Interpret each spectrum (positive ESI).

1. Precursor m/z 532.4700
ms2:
  57.0704: 2  # C4H9+
  73.0288: 2  # C3H5O2+
  114.8515: 2
  249.1462: 28  # C13H22NaO3+
  532.4707: 100  # C32H63NNaO3+ precursor
-> Likely the lipid Cer 32:1;O2 (C32H63NO3, [M+Na]+). Another ion of the same compound would help confirm this. (p = 0.83). Retention 6.4 min.

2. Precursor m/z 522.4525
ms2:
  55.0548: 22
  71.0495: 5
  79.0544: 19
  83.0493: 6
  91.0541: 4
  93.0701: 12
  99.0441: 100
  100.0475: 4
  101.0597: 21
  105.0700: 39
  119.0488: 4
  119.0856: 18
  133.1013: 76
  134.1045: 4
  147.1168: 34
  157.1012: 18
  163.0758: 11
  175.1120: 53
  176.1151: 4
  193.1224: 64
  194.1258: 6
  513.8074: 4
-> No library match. Tentative formulas, best first: C32H60NO4+ 0.84. Under C32H60NO4+: main product ions: 193.1224 C12H17O2+, 175.1120 C12H15O+, 163.0758 C10H11O2+, 157.1012 C12H13+, 147.1168 C11H15+, 133.1013 C10H13+, 119.0856 C9H11+, 119.0488 C8H7O+, 105.0700 C8H9+, 101.0597 C5H9O2+, 99.0441 C5H7O2+, 93.0701 C7H9+, 91.0541 C7H7+, 83.0493 C5H7O+, 79.0544 C6H7+, 71.0495 C4H7O+, 55.0548 C4H7+. Retention 6.5 min.

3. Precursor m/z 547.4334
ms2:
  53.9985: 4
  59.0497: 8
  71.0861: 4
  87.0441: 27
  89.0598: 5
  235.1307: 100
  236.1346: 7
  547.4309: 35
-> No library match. Tentative formulas, best first: C32H60NaO5+ 0.11. Low-mass fragments fit 89.0598 C4H9O2+, 87.0441 C4H7O2+, 59.0497 C3H7O+. Retention 6.5 min.

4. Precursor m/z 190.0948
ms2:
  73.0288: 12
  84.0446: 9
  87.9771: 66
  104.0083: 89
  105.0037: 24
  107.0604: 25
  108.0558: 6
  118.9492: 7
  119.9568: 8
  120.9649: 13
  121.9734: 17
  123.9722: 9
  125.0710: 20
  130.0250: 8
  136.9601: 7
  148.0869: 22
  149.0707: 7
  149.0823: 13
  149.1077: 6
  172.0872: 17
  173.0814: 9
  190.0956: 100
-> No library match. Formula: undetermined. Low-mass fragments fit 148.0869 C8H10N3+, 107.0604 C6H7N2+, 84.0446 C4H6NO+. Retention 6.5 min.

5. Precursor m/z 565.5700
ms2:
  59.0499: 4  # C3H7O+
  173.2132: 3
  203.8558: 3
  270.2962: 3
  281.2939: 31  # C18H37N2+
  282.2780: 100  # C18H36NO+
  283.2817: 14
  290.2204: 4
  299.3047: 22  # C18H39N2O+
  309.3250: 31  # C20H41N2+
  310.3094: 91  # C20H40NO+
  311.3134: 12
  327.3375: 25  # C20H43N2O+
  328.3410: 4
  565.5651: 8  # C36H73N2O2+ precursor
-> Likely N-[2-(hexadecanoylamino)ethyl]octadecanamide, CCCCCCCCCCCCCCCCCC(=O)NCCNC(=O)CCCCCCCCCCCCCCC or a close isomer (C36H72N2O2, [M+H]+). Likely class: Fatty Acyls. (p = 0.73). Retention 6.5 min.
Possible structures for C36H72N2O2 [M+H]+ (probability): N-[2-(hexadecanoylamino)ethyl]octadecanamide, CCCCCCCCCCCCCCCCCC(=O)NCCNC(=O)CCCCCCCCCCCCCCC: 73% | other: 27%

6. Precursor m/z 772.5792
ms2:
  57.0341: 89  # C3H5O+
  59.0146: 5
  59.0496: 100  # C3H7O+
  60.0531: 7
  87.0441: 8  # C4H7O2+
  99.0804: 10  # C6H11O+
  115.0754: 11  # C6H11O2+
  117.0910: 14  # C6H13O2+
  136.8206: 6
  157.1226: 41  # C9H17O2+
  235.0100: 7  # C7H7O9+
  271.3319: 7
-> Likely formula C39H78O13 ([M+NH4]+, ion C39H82NO13+). (p = 0.80). Retention 6.5 min.
Possible structures for C39H78O13 [M+NH4]+ (probability): C=CCOCC(C)OCC(C)OCC(C)OCC(C)OCC(C)OCC(C)OCC(C)OCC(C)OCC(C)OCC(C)OCC(C)OCC(C)O (in silico): 13% | C=CCOC(C)COC(C)COC(C)COC(C)COC(C)COC(C)COC(C)COC(C)COC(C)COC(C)COC(C)COC(C)CO (in silico): 6% | other: 81%

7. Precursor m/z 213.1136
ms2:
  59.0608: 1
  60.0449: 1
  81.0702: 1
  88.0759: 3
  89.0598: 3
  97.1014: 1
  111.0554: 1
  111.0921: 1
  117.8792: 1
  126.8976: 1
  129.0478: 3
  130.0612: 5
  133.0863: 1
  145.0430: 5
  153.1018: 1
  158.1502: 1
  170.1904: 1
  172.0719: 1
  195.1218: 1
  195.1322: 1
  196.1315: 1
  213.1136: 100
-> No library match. Formula: undetermined. Precursor loses C5H8O4 to 81.0702. Low-mass fragments fit 133.0863 C6H13O3+, 97.1014 C7H13+, 89.0598 C4H9O2+, 81.0702 C6H9+, 60.0449 C2H6NO+, 59.0608 C2H7N2+. Retention 6.5 min.

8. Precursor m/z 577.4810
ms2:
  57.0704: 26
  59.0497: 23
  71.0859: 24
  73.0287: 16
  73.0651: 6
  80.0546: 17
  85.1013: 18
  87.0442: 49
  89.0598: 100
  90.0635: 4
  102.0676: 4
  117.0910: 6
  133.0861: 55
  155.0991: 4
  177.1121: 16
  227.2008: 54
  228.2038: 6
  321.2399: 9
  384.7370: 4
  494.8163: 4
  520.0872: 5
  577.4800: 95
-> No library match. Formula: undetermined. Low-mass fragments fit 89.0598 C4H9O2+, 87.0442 C4H7O2+, 85.1013 C6H13+, 73.0651 C4H9O+, 73.0287 C3H5O2+, 71.0859 C5H11+, 59.0497 C3H7O+, 57.0704 C4H9+. Retention 6.5 min.

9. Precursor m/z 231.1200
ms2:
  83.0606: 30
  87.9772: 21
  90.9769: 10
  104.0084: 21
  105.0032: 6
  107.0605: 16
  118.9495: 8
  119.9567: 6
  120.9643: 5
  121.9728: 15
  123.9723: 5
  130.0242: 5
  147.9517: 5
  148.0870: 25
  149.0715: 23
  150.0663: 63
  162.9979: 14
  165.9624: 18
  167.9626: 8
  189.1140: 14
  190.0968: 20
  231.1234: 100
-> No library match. Formula: undetermined. Low-mass fragments fit 107.0605 C6H7N2+, 83.0606 C4H7N2+. Retention 6.5 min.

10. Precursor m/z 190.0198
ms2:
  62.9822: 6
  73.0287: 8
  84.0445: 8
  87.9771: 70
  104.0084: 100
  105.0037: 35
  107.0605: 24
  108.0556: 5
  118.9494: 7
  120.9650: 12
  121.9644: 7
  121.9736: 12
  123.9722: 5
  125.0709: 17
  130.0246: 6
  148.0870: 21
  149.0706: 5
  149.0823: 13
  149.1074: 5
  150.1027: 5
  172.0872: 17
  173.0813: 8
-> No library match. Formula: undetermined. Retention 6.6 min.

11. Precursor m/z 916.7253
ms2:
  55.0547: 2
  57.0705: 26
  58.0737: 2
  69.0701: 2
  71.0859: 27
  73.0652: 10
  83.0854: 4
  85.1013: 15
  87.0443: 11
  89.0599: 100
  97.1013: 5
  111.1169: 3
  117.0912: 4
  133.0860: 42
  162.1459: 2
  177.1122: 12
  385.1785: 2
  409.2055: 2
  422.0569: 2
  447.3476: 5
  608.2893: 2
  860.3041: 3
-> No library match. Formula: undetermined. Low-mass fragments fit 89.0599 C4H9O2+, 87.0443 C4H7O2+, 85.1013 C6H13+, 73.0652 C4H9O+, 71.0859 C5H11+, 57.0705 C4H9+. Retention 6.6 min.

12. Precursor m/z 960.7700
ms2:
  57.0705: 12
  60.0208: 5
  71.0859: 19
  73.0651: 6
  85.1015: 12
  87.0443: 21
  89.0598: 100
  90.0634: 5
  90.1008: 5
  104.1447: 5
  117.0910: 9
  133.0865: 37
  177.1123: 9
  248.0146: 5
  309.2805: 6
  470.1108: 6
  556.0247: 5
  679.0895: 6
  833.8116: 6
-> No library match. Formula: undetermined. Low-mass fragments fit 133.0865 C6H13O3+, 89.0598 C4H9O2+, 87.0443 C4H7O2+, 85.1015 C6H13+, 73.0651 C4H9O+, 71.0859 C5H11+, 57.0705 C4H9+. Retention 6.6 min.

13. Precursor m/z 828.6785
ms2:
  57.0704: 27  # C4H9+
  69.0704: 2
  71.0859: 26  # C5H11+
  73.0652: 12  # C4H9O+
  83.0858: 3
  85.1013: 20  # C6H13+
  87.0442: 12  # C4H7O2+
  89.0598: 100
  90.0634: 2
  97.1014: 10  # C7H13+
  99.1171: 2
  111.1170: 4
  113.1327: 2
  117.0910: 11  # C6H13O2+
  131.0706: 2
  133.0860: 55
  134.0898: 2
  161.1182: 2
  177.1120: 15
  184.1662: 2
  447.3437: 3
  610.8459: 2
-> Best ion formula, uncertain: C44H94NO12+. (p = 0.69). Retention 6.6 min.
Possible structures for C44H90O12 [M+NH4]+ (probability): CCCCCCCCCCCCCCCCCCCCCCOCCOCCOCCOCCOCCOCCOCCOCCOCCOCCOCCO (in silico): 17% | other: 83%

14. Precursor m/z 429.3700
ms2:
  57.0703: 10  # C4H9+
  71.0859: 6  # C5H11+
  81.0700: 5  # C6H9+
  83.0853: 2
  85.1014: 2
  87.0443: 2
  90.9767: 18
  95.0855: 2
  149.0963: 7  # C10H13O+
  158.9642: 16
  163.1119: 15  # C11H15O+
  164.0835: 17  # C10H12O2+•
  165.0912: 100  # C10H13O2+
  166.0941: 8
  175.1118: 2
  177.0915: 7  # C11H13O2+
  189.1278: 2
  191.1065: 8  # C12H15O2+
  205.1220: 11  # C13H17O2+
  219.1387: 2
  226.9520: 14
  429.3727: 22  # C29H49O2+ precursor
-> Likely formula C29H48O2 ([M+H]+, ion C29H49O2+). Likely class: Prenol lipids. (p = 0.77). Retention 6.6 min.
Possible structures (probability): Cc1c(C)c2c(c(C)c1O)CCC(C)(C=CCC(C)CCCC(C)CCCC(C)C)O2 as [M+H]+: 13% | Cc1c(C)c2c(c(C)c1O)CCC(C)(CCCC(C)CCCC(C)CCCC(C)(C)O)O2 as [M+H-H2O]+: 7% | 13-hydroxy-alpha-tocopherol, Cc1c(C)c2c(c(C)c1O)CCC(C)(CCCC(C)CCCC(C)CCCC(C)CO)O2 as [M+H-H2O]+: 4% | other: 76%

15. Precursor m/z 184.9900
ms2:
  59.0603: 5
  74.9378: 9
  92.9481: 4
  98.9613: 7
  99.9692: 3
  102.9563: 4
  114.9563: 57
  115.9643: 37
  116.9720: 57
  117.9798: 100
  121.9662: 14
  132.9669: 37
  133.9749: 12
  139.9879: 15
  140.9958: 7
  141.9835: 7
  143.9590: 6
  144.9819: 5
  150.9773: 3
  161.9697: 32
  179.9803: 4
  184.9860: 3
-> Likely inorganic or metal-containing ion. (p = 0.80). Retention 6.6 min.

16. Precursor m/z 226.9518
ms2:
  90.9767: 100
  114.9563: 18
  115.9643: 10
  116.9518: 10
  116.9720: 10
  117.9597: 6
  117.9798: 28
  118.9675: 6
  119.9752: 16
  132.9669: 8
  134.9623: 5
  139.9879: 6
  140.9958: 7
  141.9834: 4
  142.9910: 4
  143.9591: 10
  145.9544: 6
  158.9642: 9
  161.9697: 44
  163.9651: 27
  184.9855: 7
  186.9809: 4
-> Likely inorganic or metal-containing ion. (p = 0.80). Retention 6.6 min.

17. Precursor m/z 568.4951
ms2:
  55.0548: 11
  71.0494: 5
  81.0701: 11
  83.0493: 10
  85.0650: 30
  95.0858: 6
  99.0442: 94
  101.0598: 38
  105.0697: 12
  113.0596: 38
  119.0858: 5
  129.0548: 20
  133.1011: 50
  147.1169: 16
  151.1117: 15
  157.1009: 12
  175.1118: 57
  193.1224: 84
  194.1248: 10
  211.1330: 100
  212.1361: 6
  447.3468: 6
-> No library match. Tentative formulas, best first: C34H66NO5+ 0.82. Top candidate: [M+NH4]+ of C34H62O5. Under C34H66NO5+: main product ions: 211.1330 C12H19O3+, 193.1224 C12H17O2+, 175.1118 C12H15O+, 157.1009 C12H13+, 151.1117 C10H15O+, 147.1169 C11H15+, 133.1011 C10H13+, 129.0548 C6H9O3+, 119.0858 C9H11+, 113.0596 C6H9O2+, 105.0697 C8H9+, 101.0598 C5H9O2+, 99.0442 C5H7O2+, 95.0858 C7H11+, 85.0650 C5H9O+, 83.0493 C5H7O+, 81.0701 C6H9+, 71.0494 C4H7O+, 55.0548 C4H7+. Retention 6.6 min.

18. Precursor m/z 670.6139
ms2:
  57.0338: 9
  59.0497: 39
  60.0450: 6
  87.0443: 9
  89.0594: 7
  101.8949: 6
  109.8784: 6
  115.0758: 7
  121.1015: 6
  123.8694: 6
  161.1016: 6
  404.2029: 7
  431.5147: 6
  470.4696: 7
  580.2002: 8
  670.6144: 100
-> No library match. Tentative formulas, best first: C44H80NO3+ 0.65. Under C44H80NO3+: peaks explained: 121.1015 C9H13+, 115.0758 C6H11O2+, 87.0443 C4H7O2+, 59.0497 C3H7O+, 57.0338 C3H5O+. Retention 6.6 min.

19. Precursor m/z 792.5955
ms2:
  59.0497: 15  # C3H7O+
  78.0446: 3
  95.0103: 4  # C3H4NaO2+
  98.0900: 3
  138.0453: 4
  185.0417: 6  # C6H10NaO5+
  201.8359: 3
  203.0536: 4  # C6H12NaO6+
  251.7996: 3
  337.0830: 4
  376.3171: 4  # C22H43NNaO2+
  482.3075: 6  # C24H45NNaO7+
  554.6933: 4
  792.5999: 100  # C44H83NNaO9+ precursor
-> A weak lead: HexCer 38:2;O3, C44H83NO9, [M+Na]+. (p = 0.51). Retention 6.7 min.

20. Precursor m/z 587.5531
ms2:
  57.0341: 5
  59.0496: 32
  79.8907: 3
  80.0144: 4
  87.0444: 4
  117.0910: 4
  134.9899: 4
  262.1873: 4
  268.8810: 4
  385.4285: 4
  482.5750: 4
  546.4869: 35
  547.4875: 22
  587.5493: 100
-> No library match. Formula: undetermined. Low-mass fragments fit 87.0444 C4H7O2+, 59.0496 C3H7O+, 57.0341 C3H5O+. Retention 6.7 min.

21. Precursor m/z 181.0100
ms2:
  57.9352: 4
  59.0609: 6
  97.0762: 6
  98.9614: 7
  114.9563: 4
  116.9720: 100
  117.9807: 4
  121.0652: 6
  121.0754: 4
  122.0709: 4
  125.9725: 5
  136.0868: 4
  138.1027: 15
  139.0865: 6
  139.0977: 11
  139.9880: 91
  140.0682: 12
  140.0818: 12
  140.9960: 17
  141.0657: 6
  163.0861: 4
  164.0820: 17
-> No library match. Formula: undetermined. Retention 6.7 min.

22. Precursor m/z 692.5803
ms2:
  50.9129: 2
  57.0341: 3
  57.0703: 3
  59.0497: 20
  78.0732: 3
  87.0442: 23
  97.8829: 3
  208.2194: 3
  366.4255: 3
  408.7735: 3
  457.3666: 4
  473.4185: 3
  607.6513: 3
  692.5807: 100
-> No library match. Tentative formulas, best first: C42H78NO6+ 0.30. Low-mass fragments fit 87.0442 C4H7O2+, 59.0497 C3H7O+, 57.0703 C4H9+, 57.0341 C3H5O+. Retention 6.7 min.

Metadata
Sample origin: Homo sapiens
MS platform: Q Exactive
Time: day 2
Material: feces
Extract: ethanol-water (9:1)
Method: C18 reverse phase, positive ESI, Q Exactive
